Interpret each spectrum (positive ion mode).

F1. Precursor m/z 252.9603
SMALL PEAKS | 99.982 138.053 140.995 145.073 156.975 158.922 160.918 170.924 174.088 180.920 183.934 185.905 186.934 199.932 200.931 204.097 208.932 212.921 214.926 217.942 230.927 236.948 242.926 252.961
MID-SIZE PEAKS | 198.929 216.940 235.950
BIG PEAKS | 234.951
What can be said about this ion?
Reads as inorganic or metal-containing ion. Elutes at 74 s.

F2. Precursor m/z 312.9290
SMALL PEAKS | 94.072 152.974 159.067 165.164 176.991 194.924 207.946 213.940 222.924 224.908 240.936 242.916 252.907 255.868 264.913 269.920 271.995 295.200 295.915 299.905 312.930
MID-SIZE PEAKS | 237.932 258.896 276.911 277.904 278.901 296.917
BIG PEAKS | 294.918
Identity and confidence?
Precursor loses H2O to 294.918, 3 H2O to 258.896, C2H4O2 to 252.907. No formula scored well. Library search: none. Elutes at 82 s.

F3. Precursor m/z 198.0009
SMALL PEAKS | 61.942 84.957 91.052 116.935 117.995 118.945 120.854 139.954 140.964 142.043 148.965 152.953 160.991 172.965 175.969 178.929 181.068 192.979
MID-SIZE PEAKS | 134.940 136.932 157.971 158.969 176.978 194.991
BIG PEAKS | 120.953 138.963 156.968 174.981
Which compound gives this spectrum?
Reads as inorganic or metal-containing ion. A better scan would help confirm this. Elutes at 84 s.

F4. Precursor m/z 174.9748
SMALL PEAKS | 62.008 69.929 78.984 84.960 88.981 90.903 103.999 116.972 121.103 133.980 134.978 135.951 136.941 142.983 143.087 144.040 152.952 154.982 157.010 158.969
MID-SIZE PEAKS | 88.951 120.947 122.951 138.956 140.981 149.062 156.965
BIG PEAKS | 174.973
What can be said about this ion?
Precursor loses H2O to 156.965. No formula scored well. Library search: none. Elutes at 90 s.

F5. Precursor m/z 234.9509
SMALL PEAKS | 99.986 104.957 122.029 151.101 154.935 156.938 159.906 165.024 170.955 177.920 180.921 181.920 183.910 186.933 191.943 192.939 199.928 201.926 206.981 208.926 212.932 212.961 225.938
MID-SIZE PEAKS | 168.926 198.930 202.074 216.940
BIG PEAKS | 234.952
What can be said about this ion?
Precursor loses H2O to 216.940, 2 H2O to 198.930. No formula scored well. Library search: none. Elutes at 96 s.

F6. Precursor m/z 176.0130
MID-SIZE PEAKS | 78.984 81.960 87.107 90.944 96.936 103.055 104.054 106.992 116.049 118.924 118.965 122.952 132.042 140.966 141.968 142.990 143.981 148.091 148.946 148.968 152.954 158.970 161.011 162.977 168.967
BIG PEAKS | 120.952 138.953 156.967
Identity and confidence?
No formula scored well. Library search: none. Elutes at 98 s.

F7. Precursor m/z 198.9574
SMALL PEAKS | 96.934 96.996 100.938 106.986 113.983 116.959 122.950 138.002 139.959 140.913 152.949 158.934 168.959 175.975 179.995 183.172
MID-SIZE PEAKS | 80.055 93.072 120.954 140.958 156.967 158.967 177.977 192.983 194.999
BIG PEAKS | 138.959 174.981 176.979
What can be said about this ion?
Reads as inorganic or metal-containing ion. A better scan would help confirm this. Elutes at 108 s.

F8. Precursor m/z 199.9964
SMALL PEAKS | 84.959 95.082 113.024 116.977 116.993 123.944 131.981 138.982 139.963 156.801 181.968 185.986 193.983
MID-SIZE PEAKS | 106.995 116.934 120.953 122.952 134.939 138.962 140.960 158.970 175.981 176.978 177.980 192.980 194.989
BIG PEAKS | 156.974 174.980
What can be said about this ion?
Reads as inorganic or metal-containing ion. A better scan would help confirm this. Elutes at 114 s.

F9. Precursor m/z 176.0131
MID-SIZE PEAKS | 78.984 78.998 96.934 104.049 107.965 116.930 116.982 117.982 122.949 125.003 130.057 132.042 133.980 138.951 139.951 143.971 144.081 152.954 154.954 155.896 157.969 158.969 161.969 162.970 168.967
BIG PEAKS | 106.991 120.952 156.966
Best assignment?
No formula scored well. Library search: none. Elutes at 119 s.

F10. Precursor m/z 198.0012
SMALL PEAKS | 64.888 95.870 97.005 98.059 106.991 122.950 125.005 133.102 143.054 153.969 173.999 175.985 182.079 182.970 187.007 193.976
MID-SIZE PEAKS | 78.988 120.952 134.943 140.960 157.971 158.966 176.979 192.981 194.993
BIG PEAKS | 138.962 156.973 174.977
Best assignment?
Reads as inorganic or metal-containing ion. A better scan would help confirm this. Elutes at 122 s.

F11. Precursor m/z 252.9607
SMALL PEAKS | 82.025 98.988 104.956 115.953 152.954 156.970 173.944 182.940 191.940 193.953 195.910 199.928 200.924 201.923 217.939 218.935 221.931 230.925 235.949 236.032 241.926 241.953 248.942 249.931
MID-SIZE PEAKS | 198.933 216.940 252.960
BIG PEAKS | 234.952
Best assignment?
Reads as inorganic or metal-containing ion. Elutes at 127 s.

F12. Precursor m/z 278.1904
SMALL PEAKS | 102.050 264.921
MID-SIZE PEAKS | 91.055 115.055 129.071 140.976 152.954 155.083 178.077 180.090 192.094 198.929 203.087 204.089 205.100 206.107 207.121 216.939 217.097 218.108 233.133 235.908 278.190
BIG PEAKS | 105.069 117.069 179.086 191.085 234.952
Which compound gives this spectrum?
Ion formula C20H24N+; adduct and structure open. Some main peaks are unassigned, so the spectrum may be mixed. Elutes at 132 s.

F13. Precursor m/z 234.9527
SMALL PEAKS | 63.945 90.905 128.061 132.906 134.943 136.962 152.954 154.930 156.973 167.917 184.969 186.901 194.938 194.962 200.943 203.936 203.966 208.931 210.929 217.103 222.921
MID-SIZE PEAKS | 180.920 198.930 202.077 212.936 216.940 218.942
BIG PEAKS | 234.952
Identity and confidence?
Precursor loses 3 H2O to 180.920. No formula scored well. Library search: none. Elutes at 132 s.

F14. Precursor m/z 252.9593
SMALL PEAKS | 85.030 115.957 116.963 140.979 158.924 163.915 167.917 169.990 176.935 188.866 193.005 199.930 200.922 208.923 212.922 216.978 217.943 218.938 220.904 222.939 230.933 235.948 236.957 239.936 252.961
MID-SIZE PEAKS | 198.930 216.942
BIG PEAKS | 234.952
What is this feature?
Reads as inorganic or metal-containing ion. A better scan would help confirm this. Elutes at 153 s.

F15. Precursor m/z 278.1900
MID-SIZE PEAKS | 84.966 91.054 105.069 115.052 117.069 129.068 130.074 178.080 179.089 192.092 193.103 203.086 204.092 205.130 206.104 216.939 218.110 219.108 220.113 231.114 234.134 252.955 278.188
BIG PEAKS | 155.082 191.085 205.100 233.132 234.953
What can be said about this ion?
Ion formula C20H24N+; adduct and structure open. Some main peaks are unassigned, so the spectrum may be mixed. Elutes at 162 s.

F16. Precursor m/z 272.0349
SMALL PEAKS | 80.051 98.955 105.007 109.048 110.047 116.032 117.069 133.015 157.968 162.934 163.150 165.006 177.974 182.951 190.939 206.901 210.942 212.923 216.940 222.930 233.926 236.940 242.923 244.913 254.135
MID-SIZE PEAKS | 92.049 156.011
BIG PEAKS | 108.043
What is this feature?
Formula candidates: C11H12Cl2N3O+ 0.33. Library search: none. Elutes at 169 s.

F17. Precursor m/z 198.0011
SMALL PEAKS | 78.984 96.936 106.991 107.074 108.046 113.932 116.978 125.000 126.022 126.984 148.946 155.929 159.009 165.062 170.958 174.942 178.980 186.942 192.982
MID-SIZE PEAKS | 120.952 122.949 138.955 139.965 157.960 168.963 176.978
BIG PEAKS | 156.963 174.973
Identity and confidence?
Reads as inorganic or metal-containing ion. A better scan would help confirm this. Elutes at 170 s.

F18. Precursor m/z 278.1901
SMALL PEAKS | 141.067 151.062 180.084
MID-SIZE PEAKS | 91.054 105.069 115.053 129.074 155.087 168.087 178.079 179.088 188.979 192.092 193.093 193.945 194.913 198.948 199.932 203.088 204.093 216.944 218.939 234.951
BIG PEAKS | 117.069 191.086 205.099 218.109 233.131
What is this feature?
Ion formula C20H24N+; adduct and structure open. Some main peaks are unassigned, so the spectrum may be mixed. Elutes at 194 s.

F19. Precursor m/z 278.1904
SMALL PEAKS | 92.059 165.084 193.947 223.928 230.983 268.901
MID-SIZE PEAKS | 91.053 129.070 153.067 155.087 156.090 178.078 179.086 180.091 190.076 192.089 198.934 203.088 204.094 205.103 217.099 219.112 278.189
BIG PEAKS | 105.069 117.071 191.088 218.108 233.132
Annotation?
Ion formula C20H24N+; adduct and structure open. Some main peaks are unassigned, so the spectrum may be mixed. Elutes at 258 s.

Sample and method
Mass spectrometer: maXis
Study design: Fecal metabolomics of young male mice given human milk oligosaccharides or related oligosaccharides (2FL, 3SL, 6SL, GOS, pooled HMO) in drinking water. Feces were sampled before, during and after treatment to follow the metabolic effect over time.
Method: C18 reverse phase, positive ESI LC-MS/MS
Run type: blank
Tags: Metabolomics
